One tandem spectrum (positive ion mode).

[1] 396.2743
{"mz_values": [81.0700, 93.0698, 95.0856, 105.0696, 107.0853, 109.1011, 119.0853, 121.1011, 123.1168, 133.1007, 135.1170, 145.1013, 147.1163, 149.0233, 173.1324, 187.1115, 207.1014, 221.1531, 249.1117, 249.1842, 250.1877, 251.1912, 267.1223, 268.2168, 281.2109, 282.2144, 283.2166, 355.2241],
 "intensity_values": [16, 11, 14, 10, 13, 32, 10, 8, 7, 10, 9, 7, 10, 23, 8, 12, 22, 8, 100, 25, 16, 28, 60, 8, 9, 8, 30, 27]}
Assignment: Ion C22H38NO5+, likely [M+NH4]+ of C22H34O5; structure open. This scan alone may not settle the call. Elutes at 10.7 min.
Peak formulas, by exact mass: 81.0700 C6H9+ | 93.0698 C7H9+ | 95.0856 C7H11+ | 105.0696 C8H9+ | 107.0853 C8H11+ | 109.1011 C8H13+ | 119.0853 C9H11+ | 123.1168 C9H15+ | 133.1007 C10H13+ | 135.1170 C10H15+ | 145.1013 C11H13+ | 147.1163 C11H15+ | 149.0233 C8H5O3+ | 173.1324 C13H17+ | 187.1115 C13H15O+ | 207.1014 C12H15O3+ | 221.1531 C14H21O2+ | 249.1842 C16H25O2+ | 267.1223 C14H19O5+ | 281.2109 C17H29O3+
